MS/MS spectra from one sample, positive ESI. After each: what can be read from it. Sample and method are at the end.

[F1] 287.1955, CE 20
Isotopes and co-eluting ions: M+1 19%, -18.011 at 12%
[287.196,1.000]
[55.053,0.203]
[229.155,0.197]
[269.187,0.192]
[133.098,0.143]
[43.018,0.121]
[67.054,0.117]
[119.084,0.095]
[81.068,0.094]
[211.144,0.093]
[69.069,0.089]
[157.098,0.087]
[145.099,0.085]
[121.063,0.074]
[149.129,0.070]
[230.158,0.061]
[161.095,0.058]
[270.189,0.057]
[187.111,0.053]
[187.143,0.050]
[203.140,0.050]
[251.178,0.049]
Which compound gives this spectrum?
C19H27O2+; most likely C19H26O2 as [M+H]+. No structure assigned. A better scan would help confirm this. Estimated probability 0.77. Retention time: 580 s.
Peaks:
43.018 C2H3O+
55.053 C4H7+
67.054 C5H7+
69.069 C5H9+
81.068 C6H9+
119.084 C9H11+
121.063 C8H9O+
145.099 C11H13+
161.095 C11H13O+
187.111 C13H15O+
203.140 C14H19O+
229.155 C16H21O+
251.178 C19H23+
269.187 C19H25O+
287.196 precursor
Possible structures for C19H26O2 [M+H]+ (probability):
0.07 CC12CCCC1C1C(=O)C=C3CC(=O)CCC3(C)C1CC2
0.05 CC12CCC3C(C(=O)C=C4CCCCC43C)C1CC(=O)C2
0.88 other

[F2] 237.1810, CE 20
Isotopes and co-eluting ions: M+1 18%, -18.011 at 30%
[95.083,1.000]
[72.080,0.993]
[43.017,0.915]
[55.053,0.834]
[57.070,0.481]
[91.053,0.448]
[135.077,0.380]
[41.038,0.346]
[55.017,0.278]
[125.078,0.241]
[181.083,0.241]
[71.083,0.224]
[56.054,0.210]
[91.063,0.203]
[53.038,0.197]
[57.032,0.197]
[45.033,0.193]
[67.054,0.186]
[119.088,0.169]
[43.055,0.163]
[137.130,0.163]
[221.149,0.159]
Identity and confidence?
Low-mass fragments fit 72.080 C4H10N+, 71.083 C5H11+, 57.070 C4H9+, 57.032 C3H5O+, 55.053 C4H7+, 55.017 C3H3O+, 45.033 C2H5O+, 43.055 C3H7+, 43.017 C2H3O+, 41.038 C3H5+. Retention time: 583 s.

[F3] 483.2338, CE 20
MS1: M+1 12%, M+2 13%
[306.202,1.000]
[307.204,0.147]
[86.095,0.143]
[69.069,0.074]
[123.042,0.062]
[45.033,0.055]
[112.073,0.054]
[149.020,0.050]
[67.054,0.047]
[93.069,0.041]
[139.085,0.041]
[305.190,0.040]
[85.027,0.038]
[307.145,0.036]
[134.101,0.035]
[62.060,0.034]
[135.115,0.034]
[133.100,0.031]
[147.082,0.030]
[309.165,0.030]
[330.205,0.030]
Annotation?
Low-mass fragments fit 86.095 C5H12N+, 69.069 C5H9+, 45.033 C2H5O+. Retention time: 596 s.

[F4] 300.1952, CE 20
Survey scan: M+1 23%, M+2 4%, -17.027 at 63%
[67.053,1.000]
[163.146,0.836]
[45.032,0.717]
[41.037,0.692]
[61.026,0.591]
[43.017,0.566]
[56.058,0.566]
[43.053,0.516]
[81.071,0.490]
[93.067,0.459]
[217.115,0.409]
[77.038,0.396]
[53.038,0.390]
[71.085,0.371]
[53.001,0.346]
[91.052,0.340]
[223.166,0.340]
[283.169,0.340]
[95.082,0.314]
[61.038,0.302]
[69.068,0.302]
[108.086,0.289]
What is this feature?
Tentative formulas, best first: C19H26NO2+ 0.77. Assuming C19H26NO2+: assigned ions: 283.169 C19H23O2+, 223.166 C14H23O2+, 163.146 C12H19+, 77.038 C6H5+, 71.085 C5H11+, 69.068 C5H9+, 67.053 C5H7+, 53.038 C4H5+, 53.001 C3HO+, 45.032 C2H5O+, 43.053 C3H7+, 43.017 C2H3O+, 41.037 C3H5+. Neutral losses: NH3 to 283.169. Retention time: 598 s.

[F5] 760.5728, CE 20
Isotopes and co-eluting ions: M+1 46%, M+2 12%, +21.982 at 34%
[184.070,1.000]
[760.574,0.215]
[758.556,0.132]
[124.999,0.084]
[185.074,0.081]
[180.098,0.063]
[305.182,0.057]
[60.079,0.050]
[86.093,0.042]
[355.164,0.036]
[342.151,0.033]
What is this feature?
Best ion formula, uncertain: C42H83NO8P+. Likely class: Glycerophospholipids. A better scan would help confirm this. Estimated probability 0.89. Retention time: 617 s.
Peaks:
60.079 C3H10N+
124.999 C2H6O4P+
760.574 precursor

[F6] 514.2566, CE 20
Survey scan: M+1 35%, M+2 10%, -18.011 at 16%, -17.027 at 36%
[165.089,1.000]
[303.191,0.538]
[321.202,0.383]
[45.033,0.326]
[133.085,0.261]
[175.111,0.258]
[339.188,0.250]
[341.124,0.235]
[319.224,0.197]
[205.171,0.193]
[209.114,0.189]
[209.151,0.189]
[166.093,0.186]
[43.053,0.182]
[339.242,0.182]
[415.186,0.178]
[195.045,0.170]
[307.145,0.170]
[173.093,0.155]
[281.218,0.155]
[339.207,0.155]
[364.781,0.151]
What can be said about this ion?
Best ion formula, uncertain: C25H40NO10+. A better scan would help confirm this. Estimated probability 0.77. Retention time: 620 s.
Peaks:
43.053 C3H7+
45.033 C2H5O+
133.085 C6H13O3+
165.089 C10H13O2+
175.111 C12H15O+
195.045 C13H7O2+
209.114 C12H17O3+
209.151 C13H21O2+
303.191 C19H27O3+
319.224 C20H31O3+
321.202 C19H29O4+
341.124 C16H21O8+

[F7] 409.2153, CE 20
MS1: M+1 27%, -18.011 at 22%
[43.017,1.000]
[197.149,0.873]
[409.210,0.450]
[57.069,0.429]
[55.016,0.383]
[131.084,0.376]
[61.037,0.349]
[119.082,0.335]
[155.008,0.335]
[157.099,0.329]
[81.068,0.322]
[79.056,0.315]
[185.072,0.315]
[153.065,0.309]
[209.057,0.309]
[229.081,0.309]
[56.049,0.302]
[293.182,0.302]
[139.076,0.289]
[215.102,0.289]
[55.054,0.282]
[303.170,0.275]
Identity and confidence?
Low-mass fragments fit 57.069 C4H9+, 56.049 C3H6N+, 55.054 C4H7+, 55.016 C3H3O+, 43.017 C2H3O+. Retention time: 628 s.

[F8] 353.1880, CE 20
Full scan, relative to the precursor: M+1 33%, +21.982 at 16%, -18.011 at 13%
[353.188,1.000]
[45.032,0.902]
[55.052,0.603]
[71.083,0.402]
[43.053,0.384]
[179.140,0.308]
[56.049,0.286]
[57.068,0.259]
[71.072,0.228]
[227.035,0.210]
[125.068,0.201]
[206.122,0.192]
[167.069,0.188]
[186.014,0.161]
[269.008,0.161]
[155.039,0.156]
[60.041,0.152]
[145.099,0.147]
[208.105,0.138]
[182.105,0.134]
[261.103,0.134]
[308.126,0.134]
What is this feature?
Low-mass fragments fit 71.083 C5H11+, 57.068 C4H9+, 56.049 C3H6N+, 55.052 C4H7+, 45.032 C2H5O+, 43.053 C3H7+. Retention time: 629 s.

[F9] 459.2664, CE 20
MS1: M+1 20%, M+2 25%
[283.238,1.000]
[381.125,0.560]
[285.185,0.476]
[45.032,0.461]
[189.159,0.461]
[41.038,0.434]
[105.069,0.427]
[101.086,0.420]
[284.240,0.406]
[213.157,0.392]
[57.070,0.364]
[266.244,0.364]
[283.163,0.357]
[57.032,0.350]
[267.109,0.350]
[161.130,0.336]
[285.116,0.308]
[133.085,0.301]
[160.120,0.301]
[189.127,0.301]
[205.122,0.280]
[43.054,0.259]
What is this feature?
Best ion formula, uncertain: C27H39O6+. A better scan would help confirm this. Some main peaks are unassigned, so the spectrum may be mixed. Retention time: 631 s.

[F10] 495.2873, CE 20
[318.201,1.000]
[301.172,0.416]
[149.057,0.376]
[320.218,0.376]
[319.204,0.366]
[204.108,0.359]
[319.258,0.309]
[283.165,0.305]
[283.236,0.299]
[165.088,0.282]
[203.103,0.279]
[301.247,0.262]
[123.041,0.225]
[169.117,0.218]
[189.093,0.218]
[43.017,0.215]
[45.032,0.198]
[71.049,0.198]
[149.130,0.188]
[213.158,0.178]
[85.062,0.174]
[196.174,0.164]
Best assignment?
Neutral losses: C6H8O6 to 319.258. Low-mass fragments fit 45.032 C2H5O+, 43.017 C2H3O+. The spectrum may be mixed. Retention time: 632 s.

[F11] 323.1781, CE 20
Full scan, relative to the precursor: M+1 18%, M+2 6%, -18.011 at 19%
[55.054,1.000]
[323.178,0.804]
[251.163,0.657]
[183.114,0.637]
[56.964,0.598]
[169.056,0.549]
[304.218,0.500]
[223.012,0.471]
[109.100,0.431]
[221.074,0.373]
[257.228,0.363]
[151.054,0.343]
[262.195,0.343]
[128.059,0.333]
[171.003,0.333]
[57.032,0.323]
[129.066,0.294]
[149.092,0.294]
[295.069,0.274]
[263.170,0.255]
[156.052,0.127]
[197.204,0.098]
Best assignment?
Low-mass fragments fit 57.032 C3H5O+, 55.054 C4H7+. Retention time: 632 s.

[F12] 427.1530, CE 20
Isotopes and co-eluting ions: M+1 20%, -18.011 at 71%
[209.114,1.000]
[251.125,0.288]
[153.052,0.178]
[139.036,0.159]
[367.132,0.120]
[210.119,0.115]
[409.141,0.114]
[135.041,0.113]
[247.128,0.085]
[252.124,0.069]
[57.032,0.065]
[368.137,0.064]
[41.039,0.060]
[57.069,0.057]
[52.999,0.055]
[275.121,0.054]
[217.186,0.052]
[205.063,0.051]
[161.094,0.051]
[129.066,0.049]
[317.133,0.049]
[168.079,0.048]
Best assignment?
Best ion formula, uncertain: C20H27O10+. A better scan would help confirm this. Estimated probability 0.80. Retention time: 651 s.
Peaks:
41.039 C3H5+
57.032 C3H5O+
57.069 C4H9+
161.094 C11H13O+
205.063 C15H9O+
209.114 C12H17O3+
251.125 C14H19O4+
317.133 C18H21O5+

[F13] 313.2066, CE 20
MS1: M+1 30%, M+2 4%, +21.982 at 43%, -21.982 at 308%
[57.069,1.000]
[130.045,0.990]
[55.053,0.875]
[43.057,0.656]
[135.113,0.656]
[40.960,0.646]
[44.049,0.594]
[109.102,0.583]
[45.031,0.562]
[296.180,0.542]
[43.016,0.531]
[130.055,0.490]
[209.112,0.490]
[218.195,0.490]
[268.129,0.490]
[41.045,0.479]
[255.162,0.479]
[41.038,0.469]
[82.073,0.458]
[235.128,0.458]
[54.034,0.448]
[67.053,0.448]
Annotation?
C16H29N2O4+; most likely C16H28N2O4 as [M+H]+. No structure assigned. A better scan would help confirm this. Estimated probability 0.71. Retention time: 654 s.
Peaks:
41.038 C3H5+
44.049 C2H6N+
45.031 C2H5O+
54.034 C3H4N+
55.053 C4H7+
57.069 C4H9+
67.053 C5H7+
109.102 C8H13+
135.113 C5H15N2O2+

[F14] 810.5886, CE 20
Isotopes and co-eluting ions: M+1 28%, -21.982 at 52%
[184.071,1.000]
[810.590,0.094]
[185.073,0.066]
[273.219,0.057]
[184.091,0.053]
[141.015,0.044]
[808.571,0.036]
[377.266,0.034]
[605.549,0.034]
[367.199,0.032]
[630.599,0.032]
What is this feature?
C46H85NO8P+; most likely C46H84NO8P as [M+H]+. No structure assigned. Likely class: Glycerophospholipids. Estimated probability 0.75. Retention time: 655 s.
Peaks:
184.071 C5H15NO4P+
273.219 C19H29O+
810.590 precursor

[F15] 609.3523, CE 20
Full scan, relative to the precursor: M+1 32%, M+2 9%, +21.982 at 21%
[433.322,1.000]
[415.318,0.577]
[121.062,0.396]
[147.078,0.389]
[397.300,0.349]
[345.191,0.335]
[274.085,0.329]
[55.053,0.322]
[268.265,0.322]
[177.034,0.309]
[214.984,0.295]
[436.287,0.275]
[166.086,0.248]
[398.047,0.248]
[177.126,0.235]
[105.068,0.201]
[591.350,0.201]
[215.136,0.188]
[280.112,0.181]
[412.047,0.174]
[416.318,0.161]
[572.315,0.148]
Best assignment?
Best ion formula, uncertain: C33H53O10+. A better scan would help confirm this. Some main peaks are unassigned, so the spectrum may be mixed. Retention time: 665 s.

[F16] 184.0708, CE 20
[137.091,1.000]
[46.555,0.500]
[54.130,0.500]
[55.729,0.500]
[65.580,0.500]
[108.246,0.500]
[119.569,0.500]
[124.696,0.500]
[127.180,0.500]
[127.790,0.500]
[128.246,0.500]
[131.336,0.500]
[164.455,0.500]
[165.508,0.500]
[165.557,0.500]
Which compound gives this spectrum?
Composition C5H15NO4P+; not identified further. May be an in-source fragment. Some main peaks are unassigned, so the spectrum may be mixed. Retention time: 668 s.

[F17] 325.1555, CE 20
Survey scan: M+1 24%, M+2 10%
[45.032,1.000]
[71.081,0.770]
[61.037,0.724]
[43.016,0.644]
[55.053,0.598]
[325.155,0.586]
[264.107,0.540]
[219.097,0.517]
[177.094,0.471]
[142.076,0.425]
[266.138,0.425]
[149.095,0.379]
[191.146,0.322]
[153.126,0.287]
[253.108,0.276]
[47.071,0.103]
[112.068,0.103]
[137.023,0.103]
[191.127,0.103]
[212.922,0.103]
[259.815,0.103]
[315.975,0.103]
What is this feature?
Low-mass fragments fit 55.053 C4H7+, 45.032 C2H5O+. Retention time: 669 s.

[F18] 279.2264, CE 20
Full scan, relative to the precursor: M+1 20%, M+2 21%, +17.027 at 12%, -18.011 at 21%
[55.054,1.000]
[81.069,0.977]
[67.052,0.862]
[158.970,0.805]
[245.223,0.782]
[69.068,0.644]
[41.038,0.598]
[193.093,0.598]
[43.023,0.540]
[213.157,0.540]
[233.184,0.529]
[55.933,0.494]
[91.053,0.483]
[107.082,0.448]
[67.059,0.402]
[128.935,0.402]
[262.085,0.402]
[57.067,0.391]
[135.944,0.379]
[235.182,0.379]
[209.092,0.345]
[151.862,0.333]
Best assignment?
Best ion formula, uncertain: C16H32NaO2+. Another ion of the same compound would help confirm this. Some main peaks are unassigned, so the spectrum may be mixed. Retention time: 672 s.

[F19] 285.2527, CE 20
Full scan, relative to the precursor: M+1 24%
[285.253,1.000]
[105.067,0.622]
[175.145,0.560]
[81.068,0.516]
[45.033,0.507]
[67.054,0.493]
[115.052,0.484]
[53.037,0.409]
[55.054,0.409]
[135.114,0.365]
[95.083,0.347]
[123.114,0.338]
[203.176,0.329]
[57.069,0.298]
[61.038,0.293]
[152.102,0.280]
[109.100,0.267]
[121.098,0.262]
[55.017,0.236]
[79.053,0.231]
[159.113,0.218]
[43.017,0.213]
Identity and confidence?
Best ion formula, uncertain: C21H33+. A better scan would help confirm this. Retention time: 680 s.

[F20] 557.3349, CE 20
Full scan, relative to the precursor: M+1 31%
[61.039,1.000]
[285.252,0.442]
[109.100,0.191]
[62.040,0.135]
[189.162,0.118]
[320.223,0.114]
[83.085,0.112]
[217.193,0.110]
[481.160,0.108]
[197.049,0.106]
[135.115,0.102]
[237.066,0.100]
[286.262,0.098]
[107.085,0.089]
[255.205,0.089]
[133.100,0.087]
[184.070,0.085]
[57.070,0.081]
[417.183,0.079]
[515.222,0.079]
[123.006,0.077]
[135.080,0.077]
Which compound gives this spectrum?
Low-mass fragments fit 83.085 C6H11+, 57.070 C4H9+. Retention time: 681 s.

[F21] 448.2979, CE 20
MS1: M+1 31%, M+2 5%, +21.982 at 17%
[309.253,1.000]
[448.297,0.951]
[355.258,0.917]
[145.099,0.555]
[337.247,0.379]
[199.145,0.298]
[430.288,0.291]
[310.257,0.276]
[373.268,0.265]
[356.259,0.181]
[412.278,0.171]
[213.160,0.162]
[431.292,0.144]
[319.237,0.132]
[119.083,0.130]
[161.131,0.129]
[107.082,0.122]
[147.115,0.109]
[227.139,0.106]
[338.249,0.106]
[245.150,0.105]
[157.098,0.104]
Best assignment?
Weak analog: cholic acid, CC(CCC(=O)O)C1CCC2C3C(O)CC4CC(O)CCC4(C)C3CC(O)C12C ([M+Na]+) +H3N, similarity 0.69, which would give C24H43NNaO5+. Tentative formulas, best first: C25H42N3O2S+ 0.30. Neutral losses: H2O to 430.288, 2 H2O to 412.278, C2H5NO2 to 373.268. Retention time: 681 s.

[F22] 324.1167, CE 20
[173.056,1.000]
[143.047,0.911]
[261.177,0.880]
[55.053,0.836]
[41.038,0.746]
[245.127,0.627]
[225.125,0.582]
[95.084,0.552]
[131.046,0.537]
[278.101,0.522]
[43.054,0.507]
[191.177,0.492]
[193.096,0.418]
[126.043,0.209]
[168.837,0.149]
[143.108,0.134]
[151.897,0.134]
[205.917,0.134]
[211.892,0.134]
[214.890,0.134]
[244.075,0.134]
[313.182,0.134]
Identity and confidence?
Low-mass fragments fit 143.108 C8H15O2+, 55.053 C4H7+, 43.054 C3H7+, 41.038 C3H5+. Retention time: 695 s.

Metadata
Species: Homo sapiens
Acquired on: Bruker TIMS tof MS
This injection: extract: untreated raw urine; material: urine; chromatography: Reversed phase; Bruker Intensity Solo 1.8 C18-2 (2.1 × 100 mm 1.8 μm 90 Å); sample source: Urine
Data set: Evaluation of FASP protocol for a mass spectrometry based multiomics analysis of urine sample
